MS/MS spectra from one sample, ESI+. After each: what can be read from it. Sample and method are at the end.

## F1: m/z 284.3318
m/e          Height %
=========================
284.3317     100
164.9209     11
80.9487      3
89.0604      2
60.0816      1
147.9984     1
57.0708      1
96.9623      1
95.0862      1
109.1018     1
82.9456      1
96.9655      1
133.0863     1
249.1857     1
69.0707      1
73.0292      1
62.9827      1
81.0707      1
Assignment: Tentative composition C19H42N+. The call may need more than this one scan. The spectrum may be mixed. Retention 445 s. Collision energy 27.5.

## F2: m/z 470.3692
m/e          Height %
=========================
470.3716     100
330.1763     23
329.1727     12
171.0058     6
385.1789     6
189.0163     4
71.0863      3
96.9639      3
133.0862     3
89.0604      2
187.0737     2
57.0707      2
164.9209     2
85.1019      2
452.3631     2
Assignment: Low-mass fragments fit 133.0862 C6H13O3+, 89.0604 C4H9O2+, 85.1019 C6H13+, 71.0863 C5H11+, 57.0707 C4H9+. No formula scored well. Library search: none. The spectrum may be mixed. Retention 449 s. Collision energy 27.5.

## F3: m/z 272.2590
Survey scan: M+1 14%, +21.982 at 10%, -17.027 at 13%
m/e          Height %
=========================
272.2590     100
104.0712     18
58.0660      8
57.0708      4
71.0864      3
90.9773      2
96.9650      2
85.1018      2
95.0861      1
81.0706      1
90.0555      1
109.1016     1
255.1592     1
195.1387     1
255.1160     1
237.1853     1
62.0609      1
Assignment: [M+H]+ of C16H33NO2; a weak lead is 2-(Dodecyldimethylammonio)acetate, CCCCCCCCCCCC[N+](C)(C)CC(=O)[O-] or something close to it. Class: Carboxylic acids and derivatives. Confidence 0.69. Retention 452 s. Collision energy 27.5.
Possible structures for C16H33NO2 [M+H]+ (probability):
- 69% 2-(Dodecyldimethylammonio)acetate, CCCCCCCCCCCC[N+](C)(C)CC(=O)[O-]
- 31% none of these
Peaks:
- 272.2590 precursor
- 109.1016 C8H13+
- 104.0712 C4H10NO2+
- 95.0861 C7H11+
- 90.0555 C3H8NO2+
- 85.1018 C6H13+
- 81.0706 C6H9+
- 71.0864 C5H11+
- 58.0660 C3H8N+
- 57.0708 C4H9+

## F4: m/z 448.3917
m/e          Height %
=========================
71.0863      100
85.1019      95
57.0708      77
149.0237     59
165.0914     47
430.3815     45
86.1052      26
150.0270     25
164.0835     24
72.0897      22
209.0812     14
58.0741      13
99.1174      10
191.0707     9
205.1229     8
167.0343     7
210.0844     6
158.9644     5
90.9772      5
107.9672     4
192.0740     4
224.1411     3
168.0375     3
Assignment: Neutral losses: H2O to 430.3815. Low-mass fragments fit 149.0237 C8H5O3+, 99.1174 C7H15+, 85.1019 C6H13+, 71.0863 C5H11+. No formula scored well. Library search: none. The spectrum may be mixed. Retention 450 s. Collision energy 27.5.

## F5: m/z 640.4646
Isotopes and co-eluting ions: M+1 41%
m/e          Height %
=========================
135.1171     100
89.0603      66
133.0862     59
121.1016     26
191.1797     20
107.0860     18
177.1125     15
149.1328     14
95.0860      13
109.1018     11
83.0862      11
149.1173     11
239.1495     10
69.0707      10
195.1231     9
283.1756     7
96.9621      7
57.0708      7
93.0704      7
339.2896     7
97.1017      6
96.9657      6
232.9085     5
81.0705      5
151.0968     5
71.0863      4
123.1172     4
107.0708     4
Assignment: Tentative composition C32H66NO11+. The call may need more than this one scan. Confidence 0.79. Retention 452 s. Collision energy 27.5.
Peaks:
- 239.1495 C10H23O6+
- 195.1231 C8H19O5+
- 191.1797 C14H23+
- 177.1125 C8H17O4+
- 151.0968 C6H15O4+
- 133.0862 C6H13O3+
- 109.1018 C8H13+
- 107.0860 C8H11+
- 107.0708 C4H11O3+
- 97.1017 C7H13+
- 95.0860 C7H11+
- 93.0704 C7H9+
- 89.0603 C4H9O2+
- 83.0862 C6H11+
- 81.0705 C6H9+
- 71.0863 C5H11+
- 69.0707 C5H9+
- 57.0708 C4H9+

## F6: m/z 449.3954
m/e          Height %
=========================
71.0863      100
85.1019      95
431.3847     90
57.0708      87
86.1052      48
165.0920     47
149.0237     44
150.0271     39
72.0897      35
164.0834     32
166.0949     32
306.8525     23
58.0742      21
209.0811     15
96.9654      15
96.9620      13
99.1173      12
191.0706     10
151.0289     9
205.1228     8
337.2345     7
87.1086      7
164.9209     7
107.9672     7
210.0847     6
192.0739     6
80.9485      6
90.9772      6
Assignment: Low-mass fragments fit 165.0920 C10H13O2+, 149.0237 C8H5O3+, 99.1173 C7H15+, 85.1019 C6H13+, 71.0863 C5H11+. No formula scored well. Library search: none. The spectrum may be mixed. Retention 453 s. Collision energy 27.5.

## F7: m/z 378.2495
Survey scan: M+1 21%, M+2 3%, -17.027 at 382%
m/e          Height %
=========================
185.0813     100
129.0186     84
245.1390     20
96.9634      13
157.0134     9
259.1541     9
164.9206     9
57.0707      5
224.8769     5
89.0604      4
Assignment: Likely Tributyl citrate, CCCCOC(=O)CC(O)(CC(=O)OCCCC)C(=O)OCCCC (C18H32O7, [M+NH4]+). Class: Carboxylic acids and derivatives. Confidence 0.73. Retention 452 s. Collision energy 27.5.
Possible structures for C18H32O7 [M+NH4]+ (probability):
- 73% Tributyl citrate, CCCCOC(=O)CC(O)(CC(=O)OCCCC)C(=O)OCCCC
- 5% tris(2-methylpropyl) 2-hydroxypropane-1,2,3-tricarboxylate, CC(C)COC(=O)CC(O)(CC(=O)OCC(C)C)C(=O)OCC(C)C
- 3% dibutyl 2-(1-butylperoxyethenyl)-2-hydroxybutanedioate, C=C(OOCCCC)C(O)(CC(=O)OCCCC)C(=O)OCCCC
- 19% none of these
Peaks:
- 245.1390 C12H21O5+ (*C(O)(CC(=O)OCCCC)C(=O)OCCCC)
- 185.0813 C9H13O4+
- 157.0134 C6H5O5+
- 129.0186 C5H5O4+
- 89.0604 C4H9O2+
- 57.0707 C4H9+ (*CCCC)

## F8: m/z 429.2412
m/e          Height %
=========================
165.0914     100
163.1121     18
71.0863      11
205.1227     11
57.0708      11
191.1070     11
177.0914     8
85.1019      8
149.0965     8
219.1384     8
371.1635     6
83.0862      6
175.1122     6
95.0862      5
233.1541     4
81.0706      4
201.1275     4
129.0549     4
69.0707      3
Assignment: Tentatively 9'-Carboxy-alpha-chromanol, Cc1c(C)c2c(c(C)c1O)CCC(C)(CCCC(C)CCCC(C)C(=O)O)O2 (C24H38O4, [M+K]+). A better scan would help confirm this. Confidence 0.56. The spectrum may be mixed. Retention 447 s. Collision energy 27.5.
Possible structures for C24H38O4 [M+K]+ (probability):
- 56% 9'-Carboxy-alpha-chromanol, Cc1c(C)c2c(c(C)c1O)CCC(C)(CCCC(C)CCCC(C)C(=O)O)O2
- 44% none of these
Peaks:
- 371.1635 C20H28KO4+ loss of C4H10
- 233.1541 C15H21O2+
- 219.1384 C14H19O2+
- 205.1227 C13H17O2+
- 191.1070 C12H15O2+
- 177.0914 C11H13O2+
- 175.1122 C12H15O+
- 165.0914 C10H13O2+
- 163.1121 C11H15O+
- 149.0965 C10H13O+
- 95.0862 C7H11+
- 85.1019 C6H13+
- 83.0862 C6H11+
- 81.0706 C6H9+
- 71.0863 C5H11+
- 57.0708 C4H9+

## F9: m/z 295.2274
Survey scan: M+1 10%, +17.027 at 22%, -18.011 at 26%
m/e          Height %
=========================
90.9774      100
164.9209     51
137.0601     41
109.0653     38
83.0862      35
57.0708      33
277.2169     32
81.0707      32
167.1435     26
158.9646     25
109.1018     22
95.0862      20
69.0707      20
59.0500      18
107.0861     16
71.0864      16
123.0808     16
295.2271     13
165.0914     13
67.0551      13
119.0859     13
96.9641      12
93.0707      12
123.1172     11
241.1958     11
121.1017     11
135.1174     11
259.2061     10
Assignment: Ion formula C18H31O3+; adduct and structure open. Confidence 0.99. Retention 453 s. Collision energy 27.5.
Peaks:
- 295.2271 precursor
- 277.2169 C18H29O2+ loss of H2O
- 259.2061 C18H27O+ loss of 2 H2O
- 241.1958 C18H25+ loss of 3 H2O
- 167.1435 C11H19O+
- 165.0914 C10H13O2+
- 137.0601 C8H9O2+
- 123.0808 C8H11O+
- 119.0859 C9H11+
- 109.1018 C8H13+
- 109.0653 C7H9O+
- 107.0861 C8H11+
- 95.0862 C7H11+
- 93.0707 C7H9+
- 83.0862 C6H11+
- 81.0707 C6H9+
- 71.0864 C5H11+
- 69.0707 C5H9+
- 67.0551 C5H7+
- 59.0500 C3H7O+
- 57.0708 C4H9+

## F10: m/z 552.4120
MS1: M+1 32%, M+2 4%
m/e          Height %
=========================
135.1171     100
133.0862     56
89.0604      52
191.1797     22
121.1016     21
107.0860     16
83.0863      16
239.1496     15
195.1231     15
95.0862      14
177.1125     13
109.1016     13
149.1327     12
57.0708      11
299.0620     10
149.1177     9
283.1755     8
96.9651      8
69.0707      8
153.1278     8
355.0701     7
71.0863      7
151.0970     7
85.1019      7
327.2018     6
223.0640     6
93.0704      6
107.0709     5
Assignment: Tentative composition C28H58NO9+. Confidence 0.64. Retention 452 s. Collision energy 27.5.
Peaks:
- 239.1496 C10H23O6+
- 195.1231 C8H19O5+
- 191.1797 C14H23+
- 177.1125 C8H17O4+
- 153.1278 C10H17O+
- 151.0970 C6H15O4+
- 133.0862 C6H13O3+
- 109.1016 C8H13+
- 107.0860 C8H11+
- 107.0709 C4H11O3+
- 95.0862 C7H11+
- 93.0704 C7H9+
- 89.0604 C4H9O2+
- 85.1019 C6H13+
- 83.0863 C6H11+
- 71.0863 C5H11+
- 69.0707 C5H9+
- 57.0708 C4H9+

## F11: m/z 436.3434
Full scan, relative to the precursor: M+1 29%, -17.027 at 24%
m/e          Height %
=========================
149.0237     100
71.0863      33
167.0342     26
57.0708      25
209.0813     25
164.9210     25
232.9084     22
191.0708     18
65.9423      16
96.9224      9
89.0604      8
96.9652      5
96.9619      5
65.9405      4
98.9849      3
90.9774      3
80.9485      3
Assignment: [M+NH4]+ of C26H42O4; a weak lead is Diisononyl phthalate, CC(C)CCCCCCOC(=O)c1ccccc1C(=O)OCCCCCCC(C)C or something close to it. Class: Benzene and substituted derivatives. Confidence 0.58. Retention 446 s. Collision energy 27.5.
Possible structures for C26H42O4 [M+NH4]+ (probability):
- 38% Diisononyl phthalate, CC(C)CCCCCCOC(=O)c1ccccc1C(=O)OCCCCCCC(C)C
- 5% Dinonyl phthalate, CCCCCCCCCOC(=O)c1ccccc1C(=O)OCCCCCCCCC
- 4% Octyl decyl phthalate, CCCCCCCCCCOC(=O)c1ccccc1C(=O)OCCCCCCCC
- 53% none of these
Peaks:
- 209.0813 C11H13O4+
- 191.0708 C11H11O3+
- 167.0342 C8H7O4+
- 149.0237 C8H5O3+
- 71.0863 C5H11+
- 57.0708 C4H9+

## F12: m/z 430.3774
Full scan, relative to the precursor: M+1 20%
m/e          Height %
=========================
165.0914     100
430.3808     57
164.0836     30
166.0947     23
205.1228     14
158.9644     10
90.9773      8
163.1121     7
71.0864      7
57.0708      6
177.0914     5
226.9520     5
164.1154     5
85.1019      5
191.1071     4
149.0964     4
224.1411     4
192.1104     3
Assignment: Ion formula C29H49O2+; adduct and structure open. What was isolated is the M+1 isotope of that ion. Confidence 0.92. Retention 449 s. Collision energy 27.5.

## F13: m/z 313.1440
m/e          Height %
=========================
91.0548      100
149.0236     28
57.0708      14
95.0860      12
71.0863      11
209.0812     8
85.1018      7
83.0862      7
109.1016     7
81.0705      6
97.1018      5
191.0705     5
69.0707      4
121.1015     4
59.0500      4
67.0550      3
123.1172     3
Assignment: Likely Benzyl butyl phthalate, CCCCOC(=O)c1ccccc1C(=O)OCc1ccccc1 or a close isomer (C19H20O4, [M+H]+). Class: Benzene and substituted derivatives. Confidence 0.87. The spectrum may be mixed. Retention 448 s. Collision energy 27.5.
Possible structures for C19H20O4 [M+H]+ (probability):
- 87% Benzyl butyl phthalate, CCCCOC(=O)c1ccccc1C(=O)OCc1ccccc1
- 13% none of these
Peaks:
- 209.0812 C11H13O4+
- 191.0705 C11H11O3+
- 149.0236 C8H5O3+
- 109.1016 C8H13+
- 97.1018 C7H13+
- 95.0860 C7H11+
- 91.0548 C7H7+
- 85.1018 C6H13+
- 83.0862 C6H11+
- 81.0705 C6H9+
- 71.0863 C5H11+
- 69.0707 C5H9+
- 57.0708 C4H9+

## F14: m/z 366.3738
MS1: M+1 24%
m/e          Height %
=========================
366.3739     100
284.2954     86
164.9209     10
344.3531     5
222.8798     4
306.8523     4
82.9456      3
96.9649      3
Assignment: Candidate ion formulas, none certain: C24H48NO+ 0.57. The first would be C24H47NO as [M+H]+. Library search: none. Retention 444 s. Collision energy 27.5.

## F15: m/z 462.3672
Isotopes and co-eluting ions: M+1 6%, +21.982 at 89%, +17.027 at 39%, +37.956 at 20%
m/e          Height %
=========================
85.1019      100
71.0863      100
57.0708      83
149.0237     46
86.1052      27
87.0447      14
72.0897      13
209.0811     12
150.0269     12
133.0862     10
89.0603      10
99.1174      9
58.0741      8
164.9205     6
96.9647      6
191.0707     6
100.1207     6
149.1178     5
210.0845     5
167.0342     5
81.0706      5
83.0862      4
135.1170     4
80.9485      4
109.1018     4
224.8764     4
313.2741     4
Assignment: C29H49O4+; most likely C29H48O4 as [M+H]+. No structure assigned. Class: Benzene and substituted derivatives. What was isolated is the M+1 isotope of that ion. Confidence 0.87. Retention 453 s. Collision energy 27.5.

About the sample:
Sample origin: Homo sapiens
MS platform: Thermo Q Exactive Orbitrap
Material: adipose tissue
Clinical group: healthy
Extract: hexane phase (neutral lipids)
Sample: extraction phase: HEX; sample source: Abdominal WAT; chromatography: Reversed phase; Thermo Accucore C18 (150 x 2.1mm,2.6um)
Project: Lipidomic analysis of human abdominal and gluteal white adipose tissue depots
